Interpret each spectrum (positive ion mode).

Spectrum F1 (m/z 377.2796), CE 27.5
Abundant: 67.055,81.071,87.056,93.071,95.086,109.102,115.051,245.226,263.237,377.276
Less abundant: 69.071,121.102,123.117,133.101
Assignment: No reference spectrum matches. Formula: undetermined. Small ions: 133.101 C10H13+, 123.117 C9H15+, 121.102 C9H13+, 115.051 C4H7N2O2+, 109.102 C8H13+, 95.086 C7H11+, 93.071 C7H9+, 87.056 C3H7N2O+.

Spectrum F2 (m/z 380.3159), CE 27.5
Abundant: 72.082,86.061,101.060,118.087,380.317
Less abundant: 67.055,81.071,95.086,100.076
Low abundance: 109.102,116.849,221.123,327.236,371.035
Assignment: Tentatively the lipid FA 18:2 amide of valine (C23H41NO3, [M+H]+). Estimated probability 0.70.
Assigned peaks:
  m/z 380.317 precursor
  m/z 118.087 C5H12NO2+
  m/z 109.102 C8H13+
  m/z 101.060 C5H9O2+
  m/z 100.076 C5H10NO+
  m/z 95.086 C7H11+
  m/z 86.061 C4H8NO+
  m/z 81.071 C6H9+
  m/z 72.082 C4H10N+
  m/z 67.055 C5H7+

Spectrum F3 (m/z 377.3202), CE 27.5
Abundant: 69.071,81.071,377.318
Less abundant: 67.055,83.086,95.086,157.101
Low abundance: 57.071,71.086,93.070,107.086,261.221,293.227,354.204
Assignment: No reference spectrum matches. Formula: undetermined. Small ions: 157.101 C12H13+, 95.086 C7H11+, 93.070 C7H9+, 83.086 C6H11+, 81.071 C6H9+, 67.055 C5H7+.

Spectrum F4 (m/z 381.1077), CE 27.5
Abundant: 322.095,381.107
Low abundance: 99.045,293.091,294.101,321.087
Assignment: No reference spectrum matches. Formula candidates: C20H17N2O6+, score 0.74. Top candidate: [M+H]+ of C20H16N2O6. Small ions: 99.045 C5H7O2+.

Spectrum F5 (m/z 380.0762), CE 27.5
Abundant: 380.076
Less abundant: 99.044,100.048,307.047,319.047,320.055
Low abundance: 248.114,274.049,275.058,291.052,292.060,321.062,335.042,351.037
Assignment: Ion formula probably C20H14NO7+. Estimated probability 0.60.
Candidates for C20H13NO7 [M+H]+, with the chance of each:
  COC(=O)c1cc2c(ccc3ccc(OC)c(N4C(=O)C=CC4=O)c32)oc1=O (0.09)
  COC(=O)N1C=Cc2cc3c(c4c5c(cc1c24)C(=O)C=C(OC)C5=O)OCO3 (in silico) (0.04)
  none of these (0.87)
Assigned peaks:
  m/z 380.076 precursor
  m/z 321.062 C18H11NO5+•
  m/z 320.055 C18H10NO5+ (loss of C2H4O2)
  m/z 307.047 C17H9NO5+•
  m/z 292.060 C17H10NO4+ (loss of C3H4O3)
  m/z 291.052 C17H9NO4+•
  m/z 275.058 C17H9NO3+•

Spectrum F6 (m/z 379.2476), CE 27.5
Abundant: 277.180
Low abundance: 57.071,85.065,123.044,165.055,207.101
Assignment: Ion C22H35O5+, likely [M+H]+ of C22H34O5; structure open. Estimated probability 0.84.
Assigned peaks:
  m/z 277.180 C17H25O3+
  m/z 207.101 C12H15O3+
  m/z 85.065 C5H9O+
  m/z 57.071 C4H9+

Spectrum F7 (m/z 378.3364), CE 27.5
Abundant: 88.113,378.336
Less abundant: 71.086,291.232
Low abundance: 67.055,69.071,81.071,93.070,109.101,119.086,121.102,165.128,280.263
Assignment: Ion C24H44NO2+, likely [M+H]+ of C24H43NO2; structure open. Likely class: Fatty Acyls. Estimated probability 0.79.
Assigned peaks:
  m/z 378.336 precursor
  m/z 291.232 C19H31O2+ (loss of C5H13N)
  m/z 88.113 C5H14N+
  m/z 81.071 C6H9+
  m/z 71.086 C5H11+

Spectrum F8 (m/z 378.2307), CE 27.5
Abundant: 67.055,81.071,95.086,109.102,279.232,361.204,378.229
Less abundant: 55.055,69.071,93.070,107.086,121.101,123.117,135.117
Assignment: Ion C18H36NO5S+, likely [M+NH4]+ of C18H32O5S; structure open. Estimated probability 0.77.
Assigned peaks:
  m/z 378.229 precursor
  m/z 361.204 C18H33O5S+ (loss of NH3)
  m/z 279.232 C18H31O2+ (loss of H5NO3S)
  m/z 135.117 C10H15+
  m/z 123.117 C9H15+
  m/z 121.101 C9H13+
  m/z 109.102 C8H13+
  m/z 107.086 C8H11+
  m/z 95.086 C7H11+
  m/z 93.070 C7H9+
  m/z 81.071 C6H9+
  m/z 69.071 C5H9+
  m/z 67.055 C5H7+
  m/z 55.055 C4H7+

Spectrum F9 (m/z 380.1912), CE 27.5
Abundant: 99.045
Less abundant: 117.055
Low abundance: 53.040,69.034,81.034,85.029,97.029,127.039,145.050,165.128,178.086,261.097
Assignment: Ion formula probably C16H30NO9+. Estimated probability 0.83.
Assigned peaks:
  m/z 261.097 C11H17O7+
  m/z 178.086 C10H12NO2+
  m/z 117.055 C5H9O3+
  m/z 99.045 C5H7O2+
  m/z 97.029 C5H5O2+
  m/z 85.029 C4H5O2+
  m/z 81.034 C5H5O+

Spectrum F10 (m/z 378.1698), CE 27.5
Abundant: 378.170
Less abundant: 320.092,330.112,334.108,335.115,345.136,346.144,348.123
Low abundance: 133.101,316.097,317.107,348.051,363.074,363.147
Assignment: Ion C23H24NO4+, likely [M+H]+ of C23H23NO4; structure open. Estimated probability 0.80.
Assigned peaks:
  m/z 378.170 precursor
  m/z 363.147 C22H21NO4+•
  m/z 348.123 C21H18NO4+ (loss of C2H6)
  m/z 346.144 C22H20NO3+ (loss of CH4O)
  m/z 345.136 C22H19NO3+•
  m/z 335.115 C20H17NO4+•
  m/z 334.108 C20H16NO4+ (loss of C3H8)
  m/z 330.112 C21H16NO3+ (loss of C2H8O)
  m/z 320.092 C19H14NO4+ (loss of C4H10)
  m/z 316.097 C20H14NO3+ (loss of C3H10O)
  m/z 133.101 C10H13+

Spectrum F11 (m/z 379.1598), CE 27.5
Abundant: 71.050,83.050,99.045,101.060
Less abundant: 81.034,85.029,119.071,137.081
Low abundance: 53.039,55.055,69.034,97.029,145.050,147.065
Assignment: Ion C16H27O10+, likely [M+H]+ of C16H26O10; structure open. Estimated probability 0.84.
Assigned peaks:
  m/z 147.065 C6H11O4+
  m/z 145.050 C6H9O4+
  m/z 137.081 C5H13O4+
  m/z 119.071 C5H11O3+
  m/z 101.060 C5H9O2+
  m/z 99.045 C5H7O2+
  m/z 97.029 C5H5O2+
  m/z 85.029 C4H5O2+
  m/z 83.050 C5H7O+
  m/z 81.034 C5H5O+
  m/z 71.050 C4H7O+
  m/z 69.034 C4H5O+
  m/z 55.055 C4H7+
  m/z 53.039 C4H5+

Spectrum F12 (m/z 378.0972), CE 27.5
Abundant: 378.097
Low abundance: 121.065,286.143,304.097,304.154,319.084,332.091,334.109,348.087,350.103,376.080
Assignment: Ion formula probably C21H16NO6+. Estimated probability 0.89.
Assigned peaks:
  m/z 378.097 precursor
  m/z 350.103 C20H16NO5+ (loss of CO)
  m/z 348.087 C20H14NO5+ (loss of CH2O)
  m/z 334.109 C20H16NO4+ (loss of CO2)
  m/z 332.091 C20H14NO4+ (loss of CH2O2)
  m/z 304.097 C19H14NO3+ (loss of C2H2O3)
  m/z 121.065 C8H9O+

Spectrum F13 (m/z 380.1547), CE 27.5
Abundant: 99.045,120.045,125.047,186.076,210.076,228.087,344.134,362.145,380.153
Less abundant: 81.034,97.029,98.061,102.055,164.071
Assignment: Ion formula probably C15H26NO10+. Estimated probability 0.77.
Assigned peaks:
  m/z 380.153 precursor
  m/z 362.145 C15H24NO9+ (loss of H2O)
  m/z 344.134 C15H22NO8+ (loss of 2 H2O)
  m/z 228.087 C10H14NO5+
  m/z 186.076 C8H12NO4+
  m/z 164.071 C9H10NO2+
  m/z 125.047 C6H7NO2+•
  m/z 120.045 C7H6NO+
  m/z 102.055 C4H8NO2+
  m/z 99.045 C5H7O2+
  m/z 98.061 C5H8NO+
  m/z 97.029 C5H5O2+
  m/z 81.034 C5H5O+

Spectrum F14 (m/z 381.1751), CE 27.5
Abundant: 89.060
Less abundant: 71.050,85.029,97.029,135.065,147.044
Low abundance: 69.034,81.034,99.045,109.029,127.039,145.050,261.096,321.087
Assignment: Ion C16H29O10+, likely [M+H]+ of C16H28O10; structure open. Estimated probability 0.86.
Assigned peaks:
  m/z 261.096 C11H17O7+
  m/z 147.044 C9H7O2+
  m/z 145.050 C6H9O4+
  m/z 135.065 C5H11O4+
  m/z 127.039 C6H7O3+
  m/z 109.029 C6H5O2+
  m/z 99.045 C5H7O2+
  m/z 97.029 C5H5O2+
  m/z 89.060 C4H9O2+
  m/z 85.029 C4H5O2+
  m/z 81.034 C5H5O+
  m/z 71.050 C4H7O+
  m/z 69.034 C4H5O+

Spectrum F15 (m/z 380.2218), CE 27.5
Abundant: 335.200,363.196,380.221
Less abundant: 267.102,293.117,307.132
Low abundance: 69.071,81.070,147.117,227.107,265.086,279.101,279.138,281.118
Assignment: Ion formula probably C24H30NO3+. Estimated probability 0.82.
Assigned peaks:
  m/z 380.221 precursor
  m/z 363.196 C24H27O3+ (loss of NH3)
  m/z 335.200 C23H27O2+ (loss of CH3NO)
  m/z 307.132 C20H19O3+ (loss of C4H11N)
  m/z 293.117 C19H17O3+ (loss of C5H13N)
  m/z 281.118 C18H17O3+ (loss of C6H13N)
  m/z 279.138 C19H19O2+
  m/z 279.101 C18H15O3+
  m/z 267.102 C17H15O3+
  m/z 265.086 C17H13O3+
  m/z 227.107 C15H15O2+
  m/z 147.117 C11H15+
  m/z 81.070 C6H9+
  m/z 69.071 C5H9+

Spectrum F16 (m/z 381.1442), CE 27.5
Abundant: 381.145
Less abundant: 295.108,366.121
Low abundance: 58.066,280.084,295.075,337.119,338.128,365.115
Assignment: Ion formula probably C21H21N2O5+. Estimated probability 0.87.
Candidates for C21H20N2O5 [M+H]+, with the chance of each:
  COc1cc(OC)cc(C2=NC(=Cc3ccc4c(c3)OCCCO4)C(=O)N2)c1 (0.11)
  COc1cc(C=C2N=C(c3ccccc3)N(CCCC(=O)O)C2=O)ccc1O (0.03)
  none of these (0.86)
Assigned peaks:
  m/z 381.145 precursor
  m/z 366.121 C20H18N2O5+•
  m/z 295.108 C17H15N2O3+ (loss of C4H6O2)
  m/z 280.084 C16H12N2O3+•
  m/z 58.066 C3H8N+

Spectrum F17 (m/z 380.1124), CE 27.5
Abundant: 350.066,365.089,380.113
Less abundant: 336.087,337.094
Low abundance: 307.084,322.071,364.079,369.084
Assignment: Ion C21H18NO6+, likely [M+H]+ of C21H17NO6; structure open. Estimated probability 0.73.
Assigned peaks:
  m/z 380.113 precursor
  m/z 365.089 C20H15NO6+•
  m/z 350.066 C19H12NO6+ (loss of C2H6)
  m/z 337.094 C19H15NO5+•
  m/z 336.087 C19H14NO5+ (loss of C2H4O)
  m/z 322.071 C18H12NO5+ (loss of C3H6O)

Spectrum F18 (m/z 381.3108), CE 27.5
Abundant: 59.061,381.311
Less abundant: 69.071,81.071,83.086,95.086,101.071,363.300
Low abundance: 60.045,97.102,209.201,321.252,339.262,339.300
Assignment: Ion formula probably C22H41N2O3+. Estimated probability 0.84.
Assigned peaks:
  m/z 381.311 precursor
  m/z 363.300 C22H39N2O2+ (loss of H2O)
  m/z 339.300 C20H39N2O2+ (loss of C2H2O)
  m/z 209.201 C13H25N2+
  m/z 101.071 C4H9N2O+
  m/z 97.102 C7H13+
  m/z 95.086 C7H11+
  m/z 83.086 C6H11+
  m/z 81.071 C6H9+
  m/z 69.071 C5H9+
  m/z 60.045 C2H6NO+
  m/z 59.061 C2H7N2+

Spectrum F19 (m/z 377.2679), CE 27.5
Abundant: 67.055,81.071,95.086,99.045,121.065,122.068,261.222
Less abundant: 93.070,107.086,109.102,121.101,135.117,138.091,279.232
Assignment: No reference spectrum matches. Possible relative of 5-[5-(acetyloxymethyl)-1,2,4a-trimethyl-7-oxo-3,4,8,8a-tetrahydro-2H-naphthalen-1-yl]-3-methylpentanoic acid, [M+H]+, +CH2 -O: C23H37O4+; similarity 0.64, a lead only. Formula candidates: C23H37O4+, score 0.60. If C23H37O4+: fragment formulas: 279.232 C18H31O2+, 261.222 C18H29O+, 135.117 C10H15+, 121.101 C9H13+, 121.065 C8H9O+, 109.102 C8H13+, 107.086 C8H11+, 99.045 C5H7O2+, 95.086 C7H11+, 93.070 C7H9+, 81.071 C6H9+, 67.055 C5H7+.

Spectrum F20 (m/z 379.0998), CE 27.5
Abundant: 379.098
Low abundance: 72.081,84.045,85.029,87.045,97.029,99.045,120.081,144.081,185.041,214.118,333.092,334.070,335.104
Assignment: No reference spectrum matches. Formula: undetermined. Small ions: 144.081 C10H10N+, 120.081 C8H10N+, 99.045 C5H7O2+, 97.029 C5H5O2+, 87.045 C4H7O2+, 85.029 C4H5O2+, 84.045 C4H6NO+, 72.081 C4H10N+. Possible markers: 120.081 (phenylalanine immonium), 84.045 (glutamate or glutamine fragment).

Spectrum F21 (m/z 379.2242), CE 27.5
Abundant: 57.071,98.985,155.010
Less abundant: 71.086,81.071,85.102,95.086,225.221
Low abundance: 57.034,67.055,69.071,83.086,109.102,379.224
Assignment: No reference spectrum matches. Formula: undetermined. Small ions: 109.102 C8H13+, 95.086 C7H11+, 85.102 C6H13+, 83.086 C6H11+, 67.055 C5H7+.

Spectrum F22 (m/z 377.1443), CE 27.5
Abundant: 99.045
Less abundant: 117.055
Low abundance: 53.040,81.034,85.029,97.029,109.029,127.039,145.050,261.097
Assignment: [M+H]+ of C16H24O10; a weak lead is Tuliposide D, C=C(CCO)C(=O)OCC1OC(OC(=O)C(=C)CCO)C(O)C(O)C1O or something close to it. Estimated probability 0.52.
Candidates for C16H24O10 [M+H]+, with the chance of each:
  Tuliposide D, C=C(CCO)C(=O)OCC1OC(OC(=O)C(=C)CCO)C(O)C(O)C1O (0.23)
  none of these (0.77)
Assigned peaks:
  m/z 261.097 C11H17O7+
  m/z 117.055 C5H9O3+
  m/z 99.045 C5H7O2+
  m/z 85.029 C4H5O2+
  m/z 81.034 C5H5O+

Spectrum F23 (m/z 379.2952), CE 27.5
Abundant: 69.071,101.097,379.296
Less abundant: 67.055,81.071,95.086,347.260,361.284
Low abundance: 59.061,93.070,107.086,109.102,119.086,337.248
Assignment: Ion formula probably C22H39N2O3+. Estimated probability 0.85.
Assigned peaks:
  m/z 379.296 precursor
  m/z 361.284 C22H37N2O2+ (loss of H2O)
  m/z 337.248 C19H33N2O3+ (loss of C3H6)
  m/z 119.086 C9H11+
  m/z 109.102 C8H13+
  m/z 107.086 C8H11+
  m/z 101.097 C6H13O+
  m/z 95.086 C7H11+
  m/z 93.070 C7H9+
  m/z 81.071 C6H9+
  m/z 69.071 C5H9+
  m/z 67.055 C5H7+
  m/z 59.061 C2H7N2+

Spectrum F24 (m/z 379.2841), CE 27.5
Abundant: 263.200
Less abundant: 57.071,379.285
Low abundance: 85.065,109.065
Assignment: Ion formula probably C23H39O4+. Estimated probability 0.68.
Assigned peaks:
  m/z 379.285 precursor
  m/z 263.200 C17H27O2+
  m/z 85.065 C5H9O+
  m/z 57.071 C4H9+

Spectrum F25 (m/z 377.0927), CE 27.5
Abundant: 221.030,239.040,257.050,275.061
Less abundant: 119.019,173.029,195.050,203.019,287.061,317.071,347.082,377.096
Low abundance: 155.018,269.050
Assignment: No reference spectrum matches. Formula: undetermined. Losses from the precursor: CH2O to 347.082, C2H4O2 to 317.071.

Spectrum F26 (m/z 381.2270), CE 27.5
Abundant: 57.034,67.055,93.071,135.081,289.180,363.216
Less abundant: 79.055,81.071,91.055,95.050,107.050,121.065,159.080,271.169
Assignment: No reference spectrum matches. Formula: undetermined. Losses from the precursor: H2O to 363.216. Small ions: 135.081 C9H11O+, 121.065 C8H9O+, 107.050 C7H7O+, 95.050 C6H7O+, 93.071 C7H9+, 91.055 C7H7+, 81.071 C6H9+. Possible markers: 91.055 (benzyl or tropylium).

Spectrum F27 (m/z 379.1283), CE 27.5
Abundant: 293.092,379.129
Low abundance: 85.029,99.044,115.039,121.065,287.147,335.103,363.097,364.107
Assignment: Ion formula probably C21H19N2O5+. Estimated probability 0.78.
Assigned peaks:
  m/z 379.129 precursor
  m/z 363.097 C20H15N2O5+ (loss of CH4)
  m/z 335.103 C19H15N2O4+ (loss of C2H4O)
  m/z 293.092 C17H13N2O3+ (loss of C4H6O2)
  m/z 121.065 C8H9O+
  m/z 115.039 C5H7O3+

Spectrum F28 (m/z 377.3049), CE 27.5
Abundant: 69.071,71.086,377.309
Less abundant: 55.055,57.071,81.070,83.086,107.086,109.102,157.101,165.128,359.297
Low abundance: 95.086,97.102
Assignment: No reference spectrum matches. Formula: undetermined. Small ions: 165.128 C11H17O+, 157.101 C12H13+, 109.102 C8H13+, 107.086 C8H11+, 97.102 C7H13+, 95.086 C7H11+, 83.086 C6H11+, 81.070 C6H9+.

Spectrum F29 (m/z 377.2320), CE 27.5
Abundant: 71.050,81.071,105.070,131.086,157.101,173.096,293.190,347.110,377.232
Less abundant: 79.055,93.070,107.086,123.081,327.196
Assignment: Ion C22H33O5+, likely [M+H]+ of C22H32O5; structure open. Estimated probability 0.75.
Assigned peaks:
  m/z 377.232 precursor
  m/z 327.196 C21H27O3+ (loss of CH6O2)
  m/z 293.190 C21H25O+ (loss of CH8O4)
  m/z 173.096 C12H13O+
  m/z 157.101 C12H13+
  m/z 131.086 C10H11+
  m/z 123.081 C8H11O+
  m/z 107.086 C8H11+
  m/z 105.070 C8H9+
  m/z 93.070 C7H9+
  m/z 81.071 C6H9+
  m/z 79.055 C6H7+
  m/z 71.050 C4H7O+

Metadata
Species named by the depositors: Coptis chinensis
Instrument: Q Exactive
Project: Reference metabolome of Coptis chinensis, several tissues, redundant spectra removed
